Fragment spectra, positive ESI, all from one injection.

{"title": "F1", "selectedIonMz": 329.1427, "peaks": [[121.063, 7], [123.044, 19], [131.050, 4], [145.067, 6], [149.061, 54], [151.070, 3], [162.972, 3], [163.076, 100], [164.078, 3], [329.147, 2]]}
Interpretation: Composition C19H21O5+; not identified further. This scan alone may not settle the call. RT 4.2 min.
Fragment ions: m/z 163.076 C10H11O2+; m/z 149.061 C9H9O2+; m/z 131.050 C9H7O+; m/z 123.044 C7H7O2+
Structure candidates, most likely first: 1,7-bis(3,4-dihydroxyphenyl)-6-hydroxyheptan-3-one, O=C(CCc1ccc(O)c(O)c1)CCC(O)Cc1ccc(O)c(O)c1 as [M+H-H2O]+: 26%; Hirsutanonol, O=C(CCc1ccc(O)c(O)c1)CC(O)CCc1ccc(O)c(O)c1 as [M+H-H2O]+: 9%; hirsutanone, O=C(C=CCCc1ccc(O)c(O)c1)CCc1ccc(O)c(O)c1 as [M+H]+: 5%; something else: 60%

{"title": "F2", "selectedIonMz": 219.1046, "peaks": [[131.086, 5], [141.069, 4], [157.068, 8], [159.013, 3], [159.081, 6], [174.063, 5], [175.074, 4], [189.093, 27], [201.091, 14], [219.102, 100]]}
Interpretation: Composition C13H15O3+; not identified further. This scan alone may not settle the call. RT 4.4 min.
Fragment ions: m/z 219.102 precursor; m/z 201.091 C13H13O2+ (H2O lost); m/z 189.093 C12H13O2+ (CH2O lost); m/z 175.074 C11H11O2+ (C2H4O lost); m/z 159.081 C11H11O+ (C2H4O2 lost); m/z 131.086 C10H11+ (C3H4O3 lost)
Structure candidates for C13H16O4 [M+H-H2O]+, most likely first: CC(=O)c1ccc2c(c1)C(O)C(C(C)(C)O)O2: 14%; something else: 86%

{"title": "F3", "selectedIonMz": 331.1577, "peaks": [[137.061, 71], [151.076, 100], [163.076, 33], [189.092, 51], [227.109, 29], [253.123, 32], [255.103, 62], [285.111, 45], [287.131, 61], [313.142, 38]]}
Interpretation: Ion C19H23O5+, likely [M+H]+ of C19H22O5; structure open. RT 4.4 min.
Fragment ions: m/z 313.142 C19H21O4+ (H2O lost); m/z 287.131 C17H19O4+ (C2H4O lost); m/z 285.111 C17H17O4+ (C2H6O lost); m/z 255.103 C16H15O3+ (C3H8O2 lost); m/z 253.123 C17H17O2+ (C2H6O3 lost); m/z 189.092 C12H13O2+; m/z 163.076 C10H11O2+; m/z 151.076 C9H11O2+; m/z 137.061 C8H9O2+

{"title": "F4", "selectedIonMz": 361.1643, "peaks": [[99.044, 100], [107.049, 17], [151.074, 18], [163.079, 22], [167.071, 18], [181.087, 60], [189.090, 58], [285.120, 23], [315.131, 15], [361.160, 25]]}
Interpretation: Best ion formula, uncertain: C20H25O6+. This scan alone may not settle the call. RT 4.5 min.
Fragment ions: m/z 189.090 C12H13O2+; m/z 181.087 C10H13O3+; m/z 167.071 C9H11O3+; m/z 151.074 C9H11O2+; m/z 107.049 C7H7O+; m/z 99.044 C5H7O2+

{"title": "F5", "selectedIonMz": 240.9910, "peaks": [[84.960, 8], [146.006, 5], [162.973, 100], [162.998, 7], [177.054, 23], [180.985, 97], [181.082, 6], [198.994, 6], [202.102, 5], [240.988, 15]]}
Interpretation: Reads as inorganic or metal-containing ion. RT 4.5 min.

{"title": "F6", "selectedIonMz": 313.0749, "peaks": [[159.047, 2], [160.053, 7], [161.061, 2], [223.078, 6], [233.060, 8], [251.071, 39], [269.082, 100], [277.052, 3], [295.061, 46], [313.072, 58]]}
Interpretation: Tentatively O=C(O)c1cc(-c2ccc(O)c(O)c2)c2cc(O)c(O)cc2c1 or a related isomer (C17H12O6, [M+H]+). RT 4.6 min.
Fragment ions: m/z 313.072 precursor; m/z 295.061 C17H11O5+ (H2O lost); m/z 269.082 C16H13O4+ (CO2 lost); m/z 251.071 C16H11O3+ (CH2O3 lost); m/z 233.060 C16H9O2+ (CH4O4 lost)
Structure candidates for C17H12O6 [M+H]+, most likely first: O=C(O)c1cc(-c2ccc(O)c(O)c2)c2cc(O)c(O)cc2c1: 37%; O=C(O)c1ccc2c(-c3ccc(O)c(O)c3)cc(O)c(O)c2c1: 4%; something else: 59%

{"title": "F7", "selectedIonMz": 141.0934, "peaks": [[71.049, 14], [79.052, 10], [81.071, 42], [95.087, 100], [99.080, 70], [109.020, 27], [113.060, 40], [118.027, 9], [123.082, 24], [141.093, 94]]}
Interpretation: Ion C8H13O2+, likely [M+H]+ of C8H12O2; structure open. RT 4.8 min.
Fragment ions: m/z 141.093 precursor; m/z 113.060 C6H9O2+ (C2H4 lost); m/z 99.080 C6H11O+ (C2H2O lost); m/z 95.087 C7H11+ (CH2O2 lost); m/z 81.071 C6H9+ (C2H4O2 lost); m/z 71.049 C4H7O+ (C4H6O lost)

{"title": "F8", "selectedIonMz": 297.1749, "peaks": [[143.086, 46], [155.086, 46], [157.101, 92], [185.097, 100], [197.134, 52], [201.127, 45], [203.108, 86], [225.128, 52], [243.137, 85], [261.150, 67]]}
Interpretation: Unassigned. RT 4.9 min.

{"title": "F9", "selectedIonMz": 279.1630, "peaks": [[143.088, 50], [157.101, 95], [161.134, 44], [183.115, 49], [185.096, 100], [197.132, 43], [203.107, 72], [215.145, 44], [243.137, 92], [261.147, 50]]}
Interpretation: Formula candidates: C16H23O4+ 0.15. Mass differences fit CH2O2 + H2O to 215.145. Small ions: 161.134 C12H17+. RT 4.9 min.

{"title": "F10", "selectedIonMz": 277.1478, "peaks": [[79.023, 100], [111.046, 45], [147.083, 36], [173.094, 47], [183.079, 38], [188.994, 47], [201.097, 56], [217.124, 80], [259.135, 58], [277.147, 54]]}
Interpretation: Mass differences fit H2O to 259.135, C2H4O2 to 217.124. RT 5.0 min.

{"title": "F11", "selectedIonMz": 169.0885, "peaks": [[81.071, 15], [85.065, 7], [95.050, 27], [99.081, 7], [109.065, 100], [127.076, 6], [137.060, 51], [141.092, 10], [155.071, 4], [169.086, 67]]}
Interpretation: Ion C9H13O3+, likely [M+H]+ of C9H12O3; structure open. RT 5.0 min.
Fragment ions: m/z 169.086 precursor; m/z 141.092 C8H13O2+ (CO lost); m/z 137.060 C8H9O2+ (CH4O lost); m/z 127.076 C7H11O2+ (C2H2O lost); m/z 109.065 C7H9O+ (C2H4O2 lost); m/z 99.081 C6H11O+ (C3H2O2 lost); m/z 95.050 C6H7O+ (C3H6O2 lost); m/z 85.065 C5H9O+ (C4H4O2 lost); m/z 81.071 C6H9+ (C3H4O3 lost)

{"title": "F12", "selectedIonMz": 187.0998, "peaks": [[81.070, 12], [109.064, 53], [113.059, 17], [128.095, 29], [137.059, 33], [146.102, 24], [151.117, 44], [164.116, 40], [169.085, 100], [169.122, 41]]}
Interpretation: Small ions: 81.070 C6H9+. RT 5.1 min.

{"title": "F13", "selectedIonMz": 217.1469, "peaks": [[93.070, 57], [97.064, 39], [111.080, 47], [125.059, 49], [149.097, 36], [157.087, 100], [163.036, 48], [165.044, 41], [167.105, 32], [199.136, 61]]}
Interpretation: Mass differences fit H2O to 199.136. RT 5.3 min.

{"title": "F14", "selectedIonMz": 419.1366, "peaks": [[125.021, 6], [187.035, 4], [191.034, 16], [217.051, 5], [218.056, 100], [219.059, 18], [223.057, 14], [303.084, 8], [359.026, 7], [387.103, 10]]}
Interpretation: Ion C19H24NaO9+, likely [M+Na]+ of C19H24O9; structure open. This scan alone may not settle the call. RT 5.3 min.
Fragment ions: m/z 387.103 C18H20NaO8+ (CH4O lost); m/z 303.084 C14H16NaO6+; m/z 223.057 C9H12NaO5+; m/z 217.051 C12H9O4+; m/z 191.034 C10H7O4+; m/z 125.021 C4H6NaO3+

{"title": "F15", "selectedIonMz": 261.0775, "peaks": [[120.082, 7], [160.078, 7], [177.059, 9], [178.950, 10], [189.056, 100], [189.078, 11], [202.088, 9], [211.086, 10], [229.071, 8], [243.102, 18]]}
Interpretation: Unknown. RT 5.4 min.

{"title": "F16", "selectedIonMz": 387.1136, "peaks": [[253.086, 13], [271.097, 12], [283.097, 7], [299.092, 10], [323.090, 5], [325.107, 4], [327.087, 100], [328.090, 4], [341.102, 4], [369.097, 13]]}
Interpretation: Tentatively COc1cc(C2=CC(=O)OC2CC(=O)O)c(OC)c(O)c1-c1ccc(O)cc1 or a related isomer (C20H18O8, [M+H]+). RT 5.5 min.
Fragment ions: m/z 369.097 C20H17O7+ (H2O lost); m/z 341.102 C19H17O6+ (CH2O2 lost); m/z 327.087 C18H15O6+ (C2H4O2 lost); m/z 325.107 C19H17O5+ (CH2O3 lost); m/z 323.090 C19H15O5+ (CH2O2 + H2O lost); m/z 299.092 C17H15O5+ (C3H4O3 lost); m/z 283.097 C17H15O4+; m/z 271.097 C16H15O4+; m/z 253.086 C16H13O3+
Structure candidates for C20H18O8 [M+H]+, most likely first: COc1cc(C2=CC(=O)OC2CC(=O)O)c(OC)c(O)c1-c1ccc(O)cc1: 18%; something else: 82%

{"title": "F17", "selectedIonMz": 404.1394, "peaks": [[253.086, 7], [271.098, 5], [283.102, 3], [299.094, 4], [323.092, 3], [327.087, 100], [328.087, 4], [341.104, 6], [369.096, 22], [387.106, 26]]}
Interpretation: Tentatively COc1cc(C2=CC(=O)OC2CC(=O)O)c(OC)c(O)c1-c1ccc(O)cc1 or a related isomer (C20H18O8, [M+NH4]+). This scan alone may not settle the call. RT 5.5 min.
Fragment ions: m/z 387.106 C20H19O8+ (NH3 lost); m/z 369.096 C20H17O7+ (H2O + NH3 lost); m/z 341.104 C19H17O6+ (CH5NO2 lost); m/z 327.087 C18H15O6+ (C2H7NO2 lost); m/z 271.098 C16H15O4+; m/z 253.086 C16H13O3+
Structure candidates for C20H18O8 [M+NH4]+, most likely first: COc1cc(C2=CC(=O)OC2CC(=O)O)c(OC)c(O)c1-c1ccc(O)cc1: 39%; Terphenolide, COc1cc(-c2ccc(O)cc2)c(OC)c(O)c1C1=CC(=O)OC1CC(=O)O: 11%; Diferulic acid, COc1cc(C=CC(=O)O)cc(-c2cc(C=CC(=O)O)cc(OC)c2O)c1O: 3%; something else: 47%

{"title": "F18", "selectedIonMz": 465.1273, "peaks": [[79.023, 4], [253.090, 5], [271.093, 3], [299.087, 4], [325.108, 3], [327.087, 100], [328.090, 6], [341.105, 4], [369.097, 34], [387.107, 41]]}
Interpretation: Formula candidates: C19H21N4O10+ 0.30. RT 5.5 min.

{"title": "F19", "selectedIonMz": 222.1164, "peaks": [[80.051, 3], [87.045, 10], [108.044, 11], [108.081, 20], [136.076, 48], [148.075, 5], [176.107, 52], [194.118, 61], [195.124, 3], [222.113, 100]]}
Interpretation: Ion C12H16NO3+, likely [M+H]+ of C12H15NO3; structure open. RT 5.6 min.
Fragment ions: m/z 222.113 precursor; m/z 194.118 C11H16NO2+ (CO lost); m/z 176.107 C11H14NO+ (CH2O2 lost); m/z 148.075 C9H10NO+ (C3H6O2 lost); m/z 136.076 C8H10NO+ (C4H6O2 lost); m/z 108.081 C7H10N+; m/z 108.044 C6H6NO+; m/z 87.045 C4H7O2+; m/z 80.051 C5H6N+

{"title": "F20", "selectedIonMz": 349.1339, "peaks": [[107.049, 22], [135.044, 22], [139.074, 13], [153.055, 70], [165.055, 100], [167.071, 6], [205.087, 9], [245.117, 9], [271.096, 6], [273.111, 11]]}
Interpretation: Best ion formula, uncertain: C18H21O7+. RT 5.6 min.
Fragment ions: m/z 273.111 C16H17O4+ (C2H4O3 lost); m/z 271.096 C16H15O4+ (C2H6O3 lost); m/z 245.117 C15H17O3+; m/z 205.087 C12H13O3+; m/z 167.071 C9H11O3+; m/z 165.055 C9H9O3+; m/z 153.055 C8H9O3+; m/z 135.044 C8H7O2+; m/z 107.049 C7H7O+

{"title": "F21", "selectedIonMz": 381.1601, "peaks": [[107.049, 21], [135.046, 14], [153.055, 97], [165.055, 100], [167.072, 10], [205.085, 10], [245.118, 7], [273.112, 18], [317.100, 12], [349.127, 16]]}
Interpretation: [M+H]+ of C19H24O8; best candidate, uncertain: COC(=O)c1c(C)cc(OC2=C(C)C(=O)C(O)C(C)(OC)C2O)c(C)c1O. Likely class: Benzene and substituted derivatives. This scan alone may not settle the call. RT 5.7 min.
Fragment ions: m/z 349.127 C18H21O7+ (CH4O lost); m/z 317.100 C17H17O6+ (C2H8O2 lost); m/z 273.112 C16H17O4+; m/z 245.118 C15H17O3+; m/z 205.085 C12H13O3+; m/z 165.055 C9H9O3+; m/z 153.055 C8H9O3+; m/z 107.049 C7H7O+
Structure candidates for C19H24O8 [M+H]+, most likely first: COC(=O)c1c(C)cc(OC2=C(C)C(=O)C(O)C(C)(OC)C2O)c(C)c1O: 58%; COC(=O)c1c(C)cc(O)c(C)c1OC1C(=O)C(C)=C(O)C(O)C1(C)OC: 20%; something else: 22%

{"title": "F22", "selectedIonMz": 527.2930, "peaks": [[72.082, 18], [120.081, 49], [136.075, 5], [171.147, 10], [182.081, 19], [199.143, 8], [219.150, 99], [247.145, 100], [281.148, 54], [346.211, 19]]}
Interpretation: Tentatively Bilaid B, CC(C)C(NC(=O)C(N)Cc1ccccc1)C(=O)NC(C(=O)NC(Cc1ccc(O)cc1)C(=O)O)C(C)C or a related isomer (C28H38N4O6, [M+H]+). RT 6.0 min.
Fragment ions: m/z 346.211 C19H28N3O3+; m/z 247.145 C14H19N2O2+; m/z 219.150 C13H19N2O+; m/z 182.081 C9H12NO3+; m/z 136.075 C8H10NO+; m/z 120.081 C8H10N+; m/z 72.082 C4H10N+
Structure candidates for C28H38N4O6 [M+H]+, most likely first: Bilaid B, CC(C)C(NC(=O)C(N)Cc1ccccc1)C(=O)NC(C(=O)NC(Cc1ccc(O)cc1)C(=O)O)C(C)C: 64%; something else: 36%

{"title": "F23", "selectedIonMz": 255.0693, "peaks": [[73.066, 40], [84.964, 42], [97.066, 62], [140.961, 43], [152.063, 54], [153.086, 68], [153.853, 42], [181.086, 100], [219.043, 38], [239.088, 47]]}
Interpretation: Small ions: 97.066 C6H9O+, 73.066 C4H9O+. RT 6.0 min.

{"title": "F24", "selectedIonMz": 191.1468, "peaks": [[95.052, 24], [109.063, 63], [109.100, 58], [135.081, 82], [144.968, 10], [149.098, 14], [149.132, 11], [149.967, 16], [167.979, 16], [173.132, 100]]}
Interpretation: Unknown. RT 6.0 min.

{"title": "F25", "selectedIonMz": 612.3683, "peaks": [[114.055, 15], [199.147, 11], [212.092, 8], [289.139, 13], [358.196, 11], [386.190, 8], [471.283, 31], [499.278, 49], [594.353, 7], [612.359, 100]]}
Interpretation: Tentatively Destruxin Ed1, CCC(C)C1NC(=O)C2CCCN2C(=O)C(CC(O)CO)OC(=O)CCNC(=O)C(C)N(C)C(=O)C(C(C)C)N(C)C1=O or a related isomer (C29H49N5O9, [M+H]+). This scan alone may not settle the call. RT 6.1 min.
Fragment ions: m/z 612.359 precursor; m/z 594.353 C29H48N5O8+ (H2O lost); m/z 289.139 C12H21N2O6+; m/z 199.147 C15H19+; m/z 114.055 C5H8NO2+
Structure candidates for C29H49N5O9 [M+H]+, most likely first: Destruxin Ed1, CCC(C)C1NC(=O)C2CCCN2C(=O)C(CC(O)CO)OC(=O)CCNC(=O)C(C)N(C)C(=O)C(C(C)C)N(C)C1=O: 45%; something else: 55%

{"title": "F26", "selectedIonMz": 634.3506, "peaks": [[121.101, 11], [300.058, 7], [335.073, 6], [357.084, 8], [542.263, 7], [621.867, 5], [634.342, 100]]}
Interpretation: Tentatively Destruxin Ed1, CCC(C)C1NC(=O)C2CCCN2C(=O)C(CC(O)CO)OC(=O)CCNC(=O)C(C)N(C)C(=O)C(C(C)C)N(C)C1=O or a related isomer (C29H49N5O9, [M+Na]+). Another ion of the same compound would help confirm this. RT 6.1 min.
Fragment ions: m/z 634.342 precursor; m/z 121.101 C9H13+

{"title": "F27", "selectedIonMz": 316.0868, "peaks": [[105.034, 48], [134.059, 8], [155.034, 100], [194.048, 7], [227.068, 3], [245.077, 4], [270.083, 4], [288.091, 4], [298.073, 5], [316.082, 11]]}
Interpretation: Best ion formula, uncertain: C16H14NO6+. RT 6.1 min.
Fragment ions: m/z 316.082 precursor; m/z 298.073 C16H12NO5+ (H2O lost); m/z 155.034 C7H7O4+; m/z 134.059 C8H8NO+; m/z 105.034 C7H5O+

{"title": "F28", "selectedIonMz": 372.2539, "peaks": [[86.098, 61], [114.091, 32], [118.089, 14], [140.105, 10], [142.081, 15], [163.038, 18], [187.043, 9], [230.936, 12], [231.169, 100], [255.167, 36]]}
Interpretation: Composition C18H34N3O5+; not identified further. This scan alone may not settle the call. RT 6.2 min.

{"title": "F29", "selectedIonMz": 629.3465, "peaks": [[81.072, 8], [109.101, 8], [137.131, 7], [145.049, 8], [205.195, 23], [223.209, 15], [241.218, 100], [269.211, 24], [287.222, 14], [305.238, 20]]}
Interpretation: Mass differences fit C12H20O10 to 305.238. Small ions: 109.101 C8H13+. RT 6.5 min.

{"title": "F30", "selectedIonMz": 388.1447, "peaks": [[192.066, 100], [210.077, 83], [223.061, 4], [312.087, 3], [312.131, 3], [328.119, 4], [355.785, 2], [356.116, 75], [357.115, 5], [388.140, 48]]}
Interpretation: [M+H]+ of C20H21NO7; best candidate, uncertain: CC=Cc1[nH]cc(C(=O)c2c(OC)cc(OC)cc2C(=O)OC)c(=O)c1OC. RT 6.5 min.
Fragment ions: m/z 388.140 precursor; m/z 356.116 C19H18NO6+ (CH4O lost); m/z 328.119 C18H18NO5+ (C2H4O2 lost); m/z 223.061 C11H11O5+; m/z 210.077 C10H12NO4+; m/z 192.066 C10H10NO3+
Structure candidates for C20H21NO7 [M+H]+, most likely first: CC=Cc1[nH]cc(C(=O)c2c(OC)cc(OC)cc2C(=O)OC)c(=O)c1OC: 56%; something else: 44%

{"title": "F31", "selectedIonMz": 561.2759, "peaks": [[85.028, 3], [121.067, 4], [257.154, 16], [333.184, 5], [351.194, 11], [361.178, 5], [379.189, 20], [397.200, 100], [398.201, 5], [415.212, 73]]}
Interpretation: Ion C30H41O10+, likely [M+H]+ of C30H40O10; structure open. This scan alone may not settle the call. RT 6.5 min.
Fragment ions: m/z 415.212 C24H31O6+; m/z 397.200 C24H29O5+; m/z 379.189 C24H27O4+; m/z 351.194 C23H27O3+; m/z 333.184 C23H25O2+; m/z 257.154 C17H21O2+

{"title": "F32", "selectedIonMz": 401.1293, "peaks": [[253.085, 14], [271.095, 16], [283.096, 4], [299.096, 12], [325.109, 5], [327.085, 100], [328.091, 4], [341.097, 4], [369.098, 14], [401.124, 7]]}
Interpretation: Ion C21H21O8+, likely [M+H]+ of C21H20O8; structure open. RT 6.6 min.
Fragment ions: m/z 401.124 precursor; m/z 369.098 C20H17O7+ (CH4O lost); m/z 327.085 C18H15O6+ (C3H6O2 lost); m/z 325.109 C19H17O5+ (C2H4O3 lost); m/z 271.095 C16H15O4+; m/z 253.085 C16H13O3+

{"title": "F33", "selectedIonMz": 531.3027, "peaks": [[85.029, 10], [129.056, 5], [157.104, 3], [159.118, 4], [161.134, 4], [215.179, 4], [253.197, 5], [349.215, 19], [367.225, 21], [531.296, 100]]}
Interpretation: [M+H]+ of C30H42O8; probably Proscillaridin, CC1OC(OC2C=C3CCC4C(CCC5(C)C(c6ccc(=O)oc6)CCC45O)C3(C)CC2)C(O)C(O)C1O or a near isomer. RT 6.6 min.
Fragment ions: m/z 531.296 precursor; m/z 367.225 C24H31O3+; m/z 349.215 C24H29O2+; m/z 253.197 C19H25+; m/z 215.179 C16H23+; m/z 161.134 C12H17+; m/z 159.118 C12H15+; m/z 85.029 C4H5O2+
Structure candidates, most likely first: Proscillaridin, CC1OC(OC2C=C3CCC4C(CCC5(C)C(c6ccc(=O)oc6)CCC45O)C3(C)CC2)C(O)C(O)C1O as [M+H]+: 48%; CC1OC(OC2CCC3(C)C4CCC5(C)C(c6ccc(=O)oc6)CCC5(O)C4CCC3(O)C2)C(O)C(O)C1O as [M+H-H2O]+: 11%; CC1OC(OC2CCC=C3CCC4C(CCC5(C)C(c6ccc(=O)oc6)CCC45O)C32C)C(O)C(O)C1O as [M+H]+: 10%; CC1OC(OC2C=C3CCC4C(CCC5(C)C6CCC45OC=C6C=CC(=O)O)C3(C)CC2)C(O)C(O)C1O as [M+H]+: 6%; something else: 25%

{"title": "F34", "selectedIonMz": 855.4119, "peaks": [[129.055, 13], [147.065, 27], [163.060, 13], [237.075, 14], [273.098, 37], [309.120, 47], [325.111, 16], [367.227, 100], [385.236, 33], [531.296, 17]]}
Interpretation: Ion C42H63O18+, likely [M+H]+ of C42H62O18; structure open. RT 6.6 min.
Fragment ions: m/z 531.296 C30H43O8+; m/z 385.236 C24H33O4+; m/z 367.227 C24H31O3+; m/z 325.111 C12H21O10+; m/z 309.120 C12H21O9+; m/z 273.098 C12H17O7+; m/z 237.075 C12H13O5+; m/z 163.060 C6H11O5+; m/z 147.065 C6H11O4+; m/z 129.055 C6H9O3+
Structure candidates for C42H62O18 [M+H]+, most likely first: Glucoscillaren A, CC1OC(OC2C=C3CCC4C(CCC5(C)C(c6ccc(=O)oc6)CCC45O)C3(C)CC2)C(O)C(O)C1OC1OC(CO)C(OC2OC(CO)C(O)C(O)C2O)C(O)C1O: 43%; CC1OC(OC2C(OC3C(O)C(CO)OC(OC4C=C5CCC6C(CCC7(C)C(c8ccc(=O)oc8)CCC67O)C5(C)CC4)C3O)OC(CO)C(O)C2O)C(O)C(O)C1O: 12%; CC1OC(OC2C(CO)OC(OC3C(CO)OC(OC4C=C5CCC6C(CCC7(C)C(c8ccc(=O)oc8)CCC67O)C5(C)CC4)C(O)C3O)C(O)C2O)C(O)C(O)C1O: 8%; something else: 37%

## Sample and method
Instrument: Maxis II HD Bruker q-TOF
Sample: method: filtering window 1 Da; material: NIH natural products library plate 15
Project: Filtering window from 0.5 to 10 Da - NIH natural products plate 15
